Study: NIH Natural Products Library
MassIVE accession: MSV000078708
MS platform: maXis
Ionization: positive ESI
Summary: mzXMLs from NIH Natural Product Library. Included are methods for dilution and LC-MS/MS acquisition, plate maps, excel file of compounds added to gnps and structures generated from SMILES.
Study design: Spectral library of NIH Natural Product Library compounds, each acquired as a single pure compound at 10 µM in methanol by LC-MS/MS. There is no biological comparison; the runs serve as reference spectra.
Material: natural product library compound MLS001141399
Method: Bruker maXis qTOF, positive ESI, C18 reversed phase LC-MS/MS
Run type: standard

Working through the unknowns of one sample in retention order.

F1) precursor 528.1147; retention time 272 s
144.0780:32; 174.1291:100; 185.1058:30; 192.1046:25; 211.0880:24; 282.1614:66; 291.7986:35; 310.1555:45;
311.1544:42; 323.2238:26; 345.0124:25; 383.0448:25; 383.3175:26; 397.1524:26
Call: Ranked ion formulas (unconfirmed): C17H28N3O12P2+ (81% of fragment height); C22H28NO10P2+ (81% of fragment height).

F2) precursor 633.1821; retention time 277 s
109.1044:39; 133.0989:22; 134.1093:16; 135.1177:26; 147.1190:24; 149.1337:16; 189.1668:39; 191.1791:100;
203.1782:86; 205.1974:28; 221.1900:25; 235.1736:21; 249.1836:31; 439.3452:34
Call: Small ions: 149.1337 C11H17+, 135.1177 C10H15+.

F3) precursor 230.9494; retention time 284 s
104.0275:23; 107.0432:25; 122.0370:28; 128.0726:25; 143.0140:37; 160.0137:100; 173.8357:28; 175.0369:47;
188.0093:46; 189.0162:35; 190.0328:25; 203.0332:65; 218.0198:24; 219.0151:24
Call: Unassigned.

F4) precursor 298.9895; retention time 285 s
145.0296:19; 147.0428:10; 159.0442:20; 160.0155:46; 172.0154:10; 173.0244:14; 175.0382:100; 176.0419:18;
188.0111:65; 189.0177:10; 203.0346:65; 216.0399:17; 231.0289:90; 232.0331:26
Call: Reads as metal adduct ion. Estimated probability 0.55.

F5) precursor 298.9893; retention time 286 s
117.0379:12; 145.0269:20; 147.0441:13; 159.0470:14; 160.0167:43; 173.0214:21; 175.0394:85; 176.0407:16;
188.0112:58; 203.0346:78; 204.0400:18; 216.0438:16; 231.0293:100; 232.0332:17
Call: Reads as metal adduct ion. Estimated probability 0.55.

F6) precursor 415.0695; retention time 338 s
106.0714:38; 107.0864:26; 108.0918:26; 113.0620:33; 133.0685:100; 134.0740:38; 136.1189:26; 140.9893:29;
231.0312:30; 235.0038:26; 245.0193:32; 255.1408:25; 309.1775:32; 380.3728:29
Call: Best ion formula, uncertain: C23H21Cl2OS+. A better scan would help confirm this. Much of the strong signal is not assigned to this ion.

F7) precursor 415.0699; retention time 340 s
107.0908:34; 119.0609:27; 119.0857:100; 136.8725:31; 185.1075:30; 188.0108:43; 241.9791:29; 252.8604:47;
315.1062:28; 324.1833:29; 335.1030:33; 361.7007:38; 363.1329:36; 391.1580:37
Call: Best ion formula, uncertain: C23H21Cl2OS+. A better scan would help confirm this. Much of the strong signal is not assigned to this ion.

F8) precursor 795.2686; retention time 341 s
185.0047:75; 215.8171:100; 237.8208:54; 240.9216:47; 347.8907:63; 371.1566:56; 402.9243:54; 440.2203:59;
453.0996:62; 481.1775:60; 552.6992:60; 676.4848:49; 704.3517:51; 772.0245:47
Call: Best ion formula, uncertain: C42H44NaO14+. This ion alone may not settle the call.

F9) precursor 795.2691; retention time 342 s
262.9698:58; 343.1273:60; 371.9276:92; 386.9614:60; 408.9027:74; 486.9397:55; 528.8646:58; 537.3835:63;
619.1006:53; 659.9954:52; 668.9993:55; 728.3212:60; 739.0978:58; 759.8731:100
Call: Best ion formula, uncertain: C42H44NaO14+. This ion alone may not settle the call.

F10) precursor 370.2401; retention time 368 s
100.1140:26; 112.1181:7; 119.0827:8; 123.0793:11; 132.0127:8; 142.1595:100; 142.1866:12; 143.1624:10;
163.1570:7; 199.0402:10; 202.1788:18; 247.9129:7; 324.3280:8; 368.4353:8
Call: Small ions: 163.1570 C6H19N4O+, 142.1595 C9H20N+, 100.1140 C6H14N+.

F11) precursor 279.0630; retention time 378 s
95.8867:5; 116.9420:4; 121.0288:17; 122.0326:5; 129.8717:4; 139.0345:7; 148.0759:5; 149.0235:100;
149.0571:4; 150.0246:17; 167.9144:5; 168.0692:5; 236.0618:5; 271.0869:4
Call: Ranked ion formulas (unconfirmed): C9H15N2O6S+ (64% of fragment height).

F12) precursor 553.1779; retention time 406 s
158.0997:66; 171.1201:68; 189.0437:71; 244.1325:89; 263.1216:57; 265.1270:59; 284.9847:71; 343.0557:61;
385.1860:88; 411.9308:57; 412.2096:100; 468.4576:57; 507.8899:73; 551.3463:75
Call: Ranked ion formulas (unconfirmed): C24H33N4O7S2+ (62% of fragment height).

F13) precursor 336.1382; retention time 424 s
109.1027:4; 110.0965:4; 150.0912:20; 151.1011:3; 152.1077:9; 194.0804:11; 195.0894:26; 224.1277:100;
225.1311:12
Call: Ranked ion formulas (unconfirmed): C16H22N3O3S+ (91% of fragment height); C14H27NO4PS+ (89% of fragment height).

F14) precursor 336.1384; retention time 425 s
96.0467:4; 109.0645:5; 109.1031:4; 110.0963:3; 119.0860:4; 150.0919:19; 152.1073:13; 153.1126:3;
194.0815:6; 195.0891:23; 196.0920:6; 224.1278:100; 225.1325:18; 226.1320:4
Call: Ranked ion formulas (unconfirmed): C16H22N3O3S+ (90% of fragment height); C12H22N3O8+ (90% of fragment height).

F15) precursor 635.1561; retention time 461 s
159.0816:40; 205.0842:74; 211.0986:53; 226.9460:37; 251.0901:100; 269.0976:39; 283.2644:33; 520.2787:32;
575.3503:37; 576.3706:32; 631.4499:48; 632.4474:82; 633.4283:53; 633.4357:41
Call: Best ion formula, uncertain: C27H32NaO16+.

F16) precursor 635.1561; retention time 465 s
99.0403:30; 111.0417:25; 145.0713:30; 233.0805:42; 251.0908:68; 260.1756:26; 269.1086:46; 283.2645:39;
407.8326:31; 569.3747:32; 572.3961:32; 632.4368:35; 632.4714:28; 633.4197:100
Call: Best ion formula, uncertain: C27H32NaO16+. Much of the strong signal is not assigned to this ion.

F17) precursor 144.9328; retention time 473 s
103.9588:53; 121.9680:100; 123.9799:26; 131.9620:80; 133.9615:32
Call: Reads as inorganic or metal-containing ion. Estimated probability 0.80.

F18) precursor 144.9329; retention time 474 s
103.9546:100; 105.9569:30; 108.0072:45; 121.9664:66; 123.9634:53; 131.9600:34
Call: Reads as inorganic or metal-containing ion. Estimated probability 0.80.

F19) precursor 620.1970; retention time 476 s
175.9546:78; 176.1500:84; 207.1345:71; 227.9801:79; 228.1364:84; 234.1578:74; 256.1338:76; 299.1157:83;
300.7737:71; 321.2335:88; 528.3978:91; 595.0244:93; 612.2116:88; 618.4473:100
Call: Best ion formula, uncertain: C27H35NNaO14+. This ion alone may not settle the call.

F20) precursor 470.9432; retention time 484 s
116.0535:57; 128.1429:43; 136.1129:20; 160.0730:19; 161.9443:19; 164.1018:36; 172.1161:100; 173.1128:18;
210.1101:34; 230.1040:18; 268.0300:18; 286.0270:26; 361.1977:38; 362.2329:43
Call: Small ions: 128.1429 C8H18N+.

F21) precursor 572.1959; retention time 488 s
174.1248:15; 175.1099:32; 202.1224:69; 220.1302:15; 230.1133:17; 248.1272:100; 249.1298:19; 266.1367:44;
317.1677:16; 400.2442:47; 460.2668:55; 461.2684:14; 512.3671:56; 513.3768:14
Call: Best ion formula, uncertain: C25H34NO14+. A better scan would help confirm this. Estimated probability 0.67.
Peaks: 202.1224 C13H16NO+ | 248.1272 C14H18NO3+

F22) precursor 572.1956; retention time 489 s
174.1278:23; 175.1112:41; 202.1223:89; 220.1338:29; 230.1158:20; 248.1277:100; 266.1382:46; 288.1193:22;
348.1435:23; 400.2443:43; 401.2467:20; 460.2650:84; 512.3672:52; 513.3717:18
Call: Best ion formula, uncertain: C25H34NO14+. A better scan would help confirm this. Estimated probability 0.68.
Peaks: 174.1278 C12H16N+ | 175.1112 C12H15O+ | 202.1223 C13H16NO+ | 220.1338 C13H18NO2+ | 248.1277 C14H18NO3+ | 266.1382 C14H20NO4+ | 348.1435 C18H22NO6+

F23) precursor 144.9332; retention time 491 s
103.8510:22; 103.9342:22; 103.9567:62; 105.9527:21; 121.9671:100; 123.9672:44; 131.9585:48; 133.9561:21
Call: Reads as inorganic or metal-containing ion. Estimated probability 0.80.

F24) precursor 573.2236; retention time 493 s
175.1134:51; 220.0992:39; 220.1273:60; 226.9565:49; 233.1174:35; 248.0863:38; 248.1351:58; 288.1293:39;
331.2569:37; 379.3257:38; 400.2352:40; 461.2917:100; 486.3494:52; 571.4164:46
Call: Ranked ion formulas (unconfirmed): C28H37N4O5S2+ (80% of fragment height).

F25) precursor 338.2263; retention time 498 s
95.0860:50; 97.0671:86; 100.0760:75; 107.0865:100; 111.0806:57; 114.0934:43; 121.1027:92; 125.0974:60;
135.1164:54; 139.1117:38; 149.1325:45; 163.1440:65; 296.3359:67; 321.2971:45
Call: Small ions: 121.1027 C9H13+, 114.0934 C6H12NO+, 107.0865 C8H11+.

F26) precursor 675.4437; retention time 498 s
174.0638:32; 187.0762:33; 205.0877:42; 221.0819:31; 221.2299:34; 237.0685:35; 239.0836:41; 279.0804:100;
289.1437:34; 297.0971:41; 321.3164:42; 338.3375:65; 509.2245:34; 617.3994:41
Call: No annotation.

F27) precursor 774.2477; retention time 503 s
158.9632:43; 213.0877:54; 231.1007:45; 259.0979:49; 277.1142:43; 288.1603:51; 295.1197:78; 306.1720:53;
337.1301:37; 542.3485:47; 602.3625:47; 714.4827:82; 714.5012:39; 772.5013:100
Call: Best ion formula, uncertain: C33H44NO20+. A better scan would help confirm this. Estimated probability 0.73.
Peaks: 231.1007 C14H15O3+ | 259.0979 C15H15O4+ | 288.1603 C17H22NO3+ | 295.1197 C15H19O6+ | 306.1720 C17H24NO4+ | 337.1301 C17H21O7+

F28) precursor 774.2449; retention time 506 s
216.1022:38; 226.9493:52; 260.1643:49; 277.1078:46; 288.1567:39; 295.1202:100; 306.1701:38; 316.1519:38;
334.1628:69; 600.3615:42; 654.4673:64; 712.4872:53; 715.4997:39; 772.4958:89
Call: Best ion formula, uncertain: C33H44NO20+. A better scan would help confirm this. Estimated probability 0.81.
Peaks: 216.1022 C13H14NO2+ | 260.1643 C16H22NO2+ | 277.1078 C15H17O5+ | 295.1202 C15H19O6+ | 306.1701 C17H24NO4+

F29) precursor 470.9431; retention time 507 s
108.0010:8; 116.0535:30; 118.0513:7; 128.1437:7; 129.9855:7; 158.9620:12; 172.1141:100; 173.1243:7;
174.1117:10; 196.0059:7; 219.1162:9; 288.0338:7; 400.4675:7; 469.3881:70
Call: Small ions: 128.1437 C8H18N+.
